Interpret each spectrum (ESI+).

add_spectrum(Spectrum=1, Precursor=541.3948, ChargeState="1+", mzs=np.array([59.0498, 74.0970, 117.0910, 303.3297, 57.0705, 75.1005, 57.0341, 82.9053, 112.0250]), intensities=np.array([100, 45, 16, 7, 7, 4, 3, 3, 3]), assignment=["C3H7O+", "", "C6H13O2+", "", "C4H9+", "", "", "", ""])
Call: [M+H]+ of C27H56O10, probably PPG (9), CC(O)COC(C)COC(C)COC(C)COC(C)COC(C)COC(C)COC(C)COC(C)CO. Retention 7.6 min.
Ranked candidates for C27H56O10 [M+H]+: PPG (9), CC(O)COC(C)COC(C)COC(C)COC(C)COC(C)COC(C)COC(C)COC(C)CO: 0.72; something else: 0.28

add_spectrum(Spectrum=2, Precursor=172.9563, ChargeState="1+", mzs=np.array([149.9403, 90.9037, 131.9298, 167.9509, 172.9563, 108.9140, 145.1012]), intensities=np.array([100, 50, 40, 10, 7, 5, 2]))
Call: Reads as inorganic or metal-containing ion. Retention 7.8 min.

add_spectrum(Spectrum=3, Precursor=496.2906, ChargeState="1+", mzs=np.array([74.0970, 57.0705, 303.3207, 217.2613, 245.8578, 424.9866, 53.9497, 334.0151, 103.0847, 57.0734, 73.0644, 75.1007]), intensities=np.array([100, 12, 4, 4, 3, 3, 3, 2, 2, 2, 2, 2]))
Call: Small ions: 74.0970 C4H12N+, 57.0705 C4H9+. Ranked ion formulas (unconfirmed): C26H42NO8+ (score 0.38, explains 45%). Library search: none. Retention 7.8 min.

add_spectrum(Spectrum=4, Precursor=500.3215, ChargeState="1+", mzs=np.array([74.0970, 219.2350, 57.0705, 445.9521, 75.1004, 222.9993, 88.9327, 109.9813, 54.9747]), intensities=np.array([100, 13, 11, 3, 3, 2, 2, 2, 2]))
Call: Small ions: 74.0970 C4H12N+, 57.0705 C4H9+. Ranked ion formulas (unconfirmed): C26H46NO8+ (score 0.45, explains 50%). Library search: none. Retention 7.7 min.

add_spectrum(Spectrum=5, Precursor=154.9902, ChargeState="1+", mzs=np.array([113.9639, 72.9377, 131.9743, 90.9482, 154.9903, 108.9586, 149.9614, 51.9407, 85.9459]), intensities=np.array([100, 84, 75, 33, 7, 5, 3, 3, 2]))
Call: Reads as inorganic or metal-containing ion. Retention 7.8 min.

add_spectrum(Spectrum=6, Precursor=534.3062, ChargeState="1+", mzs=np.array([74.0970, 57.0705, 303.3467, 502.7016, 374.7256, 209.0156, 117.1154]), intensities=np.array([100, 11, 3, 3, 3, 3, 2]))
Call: Small ions: 74.0970 C4H12N+, 57.0705 C4H9+. Ranked ion formulas (unconfirmed): C29H44NO8+ (score 0.60, explains 69%). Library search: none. Retention 7.7 min.

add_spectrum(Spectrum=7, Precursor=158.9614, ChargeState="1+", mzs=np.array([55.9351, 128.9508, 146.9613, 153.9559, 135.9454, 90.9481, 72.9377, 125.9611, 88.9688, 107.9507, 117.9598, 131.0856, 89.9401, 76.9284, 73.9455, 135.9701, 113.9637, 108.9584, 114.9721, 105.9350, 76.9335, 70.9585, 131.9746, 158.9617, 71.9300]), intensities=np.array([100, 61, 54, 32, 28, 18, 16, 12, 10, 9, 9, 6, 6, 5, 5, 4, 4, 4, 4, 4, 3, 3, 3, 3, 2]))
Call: Reads as inorganic or metal-containing ion. Retention 7.6 min.

add_spectrum(Spectrum=8, Precursor=576.3378, ChargeState="1+", mzs=np.array([74.0970, 103.0391, 57.0704, 289.1798, 245.1540, 161.0951, 87.0443, 147.0666, 336.0558, 56.9558, 303.3240, 125.8501]), intensities=np.array([100, 12, 11, 6, 6, 4, 3, 3, 3, 3, 3, 3]), assignment=["", "C4H7O3+", "C4H9+", "C18H25O3+", "C16H21O2+", "", "", "", "", "", "", ""])
Call: Composition C28H50NO11+; not identified further. A better scan would help confirm this. Retention 7.8 min.

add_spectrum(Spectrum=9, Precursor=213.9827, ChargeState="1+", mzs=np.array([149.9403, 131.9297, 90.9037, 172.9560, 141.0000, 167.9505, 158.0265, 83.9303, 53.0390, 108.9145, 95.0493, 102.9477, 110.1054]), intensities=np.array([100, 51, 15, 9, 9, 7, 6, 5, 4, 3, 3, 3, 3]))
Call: Reads as inorganic or metal-containing ion. Retention 7.6 min.

add_spectrum(Spectrum=10, Precursor=420.2744, ChargeState="1+", mzs=np.array([74.0970, 219.1715, 57.0706, 198.1487, 71.0864, 302.7198, 197.1851, 170.1538, 224.0579]), intensities=np.array([100, 13, 12, 9, 4, 3, 3, 3, 3]), assignment=["C4H12N+", "", "C4H9+", "C11H20NO2+", "", "", "", "", ""])
Call: Ion formula probably C24H38NO5+. This ion alone may not settle the call. Retention 7.9 min.

add_spectrum(Spectrum=11, Precursor=494.3113, ChargeState="1+", mzs=np.array([74.0970, 218.8024, 57.0705, 218.8215, 225.1217, 476.2505]), intensities=np.array([100, 11, 10, 3, 2, 2]), assignment=["C4H12N+", "", "C4H9+", "", "", ""])
Call: Ion formula probably C27H44NO7+. This ion alone may not settle the call. Retention 7.6 min.

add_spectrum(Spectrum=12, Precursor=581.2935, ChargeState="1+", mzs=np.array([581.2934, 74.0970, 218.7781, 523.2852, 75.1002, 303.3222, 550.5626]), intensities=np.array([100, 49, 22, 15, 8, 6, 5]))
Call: Composition C28H46NaO11+; not identified further. This ion alone may not settle the call. Retention 7.8 min.

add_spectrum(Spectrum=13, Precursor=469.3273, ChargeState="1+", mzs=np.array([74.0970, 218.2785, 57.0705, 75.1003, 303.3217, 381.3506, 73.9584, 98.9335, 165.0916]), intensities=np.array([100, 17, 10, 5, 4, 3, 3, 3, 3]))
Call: Small ions: 74.0970 C4H12N+, 57.0705 C4H9+. Ranked ion formulas (unconfirmed): C25H45N2O6+ (score 0.49, explains 52%). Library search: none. Retention 7.6 min.

add_spectrum(Spectrum=14, Precursor=462.2849, ChargeState="1+", mzs=np.array([74.0970, 57.0704, 303.3398, 359.4132, 73.9910]), intensities=np.array([100, 11, 4, 3, 2]), assignment=["C4H12N+", "C4H9+", "", "", ""])
Call: Ion formula probably C26H40NO6+. A better scan would help confirm this. Retention 7.8 min.

add_spectrum(Spectrum=15, Precursor=466.2801, ChargeState="1+", mzs=np.array([74.0970, 57.0707, 303.3243, 161.0960]), intensities=np.array([100, 12, 3, 3]), assignment=["C4H12N+", "C4H9+", "", ""])
Call: Ion formula probably C25H40NO7+. This ion alone may not settle the call. Retention 7.8 min.

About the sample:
Source given for the study: environmental samples
Mass spectrometer: Q Exactive
Method: LC-MS/MS positive mode, Q Exactive
Setting: shipboard incubation experiment
Material: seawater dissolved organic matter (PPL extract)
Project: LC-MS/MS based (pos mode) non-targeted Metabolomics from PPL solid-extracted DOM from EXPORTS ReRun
